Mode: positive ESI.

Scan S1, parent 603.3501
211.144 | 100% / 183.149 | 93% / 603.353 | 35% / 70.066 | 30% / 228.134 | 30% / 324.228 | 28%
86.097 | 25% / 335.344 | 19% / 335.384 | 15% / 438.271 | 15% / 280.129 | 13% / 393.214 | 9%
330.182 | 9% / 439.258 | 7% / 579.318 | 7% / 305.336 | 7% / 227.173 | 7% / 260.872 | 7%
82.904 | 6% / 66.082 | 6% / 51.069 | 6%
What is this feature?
Best ion formula, uncertain: C30H47N6O7+. Retention time: 4.8 min.
Peak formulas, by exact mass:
- 603.353 C30H47N6O7+ precursor
- 438.271 C21H36N5O5+
- 393.214 C19H29N4O5+
- 330.182 C18H24N3O3+
- 324.228 C17H30N3O3+
- 280.129 C13H18N3O4+
- 228.134 C10H18N3O3+
- 211.144 C11H19N2O2+
- 183.149 C10H19N2O+
- 86.097 C5H12N+
- 70.066 C4H8N+

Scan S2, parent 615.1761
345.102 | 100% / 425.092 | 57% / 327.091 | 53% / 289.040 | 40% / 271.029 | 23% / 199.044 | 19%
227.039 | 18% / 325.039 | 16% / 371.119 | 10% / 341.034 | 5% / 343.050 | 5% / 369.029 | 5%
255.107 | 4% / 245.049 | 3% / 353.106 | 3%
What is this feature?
Tentative formulas, best first: C27H37O12P2+ 0.09. Retention time: 4.9 min.

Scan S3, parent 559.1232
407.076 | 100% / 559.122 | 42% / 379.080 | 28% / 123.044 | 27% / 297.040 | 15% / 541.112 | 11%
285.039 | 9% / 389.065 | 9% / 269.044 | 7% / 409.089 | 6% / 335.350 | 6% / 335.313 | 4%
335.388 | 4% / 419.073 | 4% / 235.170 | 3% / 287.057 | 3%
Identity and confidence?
C30H23O11+; most likely C30H22O11 as [M+H]+. No structure assigned. Retention time: 4.9 min.
Peak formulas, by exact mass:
- 559.122 C30H23O11+ precursor
- 541.112 C30H21O10+ loss of H2O
- 407.076 C22H15O8+
- 389.065 C22H13O7+
- 297.040 C16H9O6+
- 285.039 C15H9O6+
- 269.044 C15H9O5+
- 123.044 C7H7O2+
Chance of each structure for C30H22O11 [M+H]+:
- Abiesinol A, O=C1Oc2cc(O)c3c(c2C12c1c(O)cc(O)cc1OC2c1ccc(O)cc1)OC(c1ccc(O)c(O)c1)C(O)C3 0.38
- something else 0.62

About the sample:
Sample origin: Vaccinium macrocarpon
MS platform: Orbitrap Fusion
This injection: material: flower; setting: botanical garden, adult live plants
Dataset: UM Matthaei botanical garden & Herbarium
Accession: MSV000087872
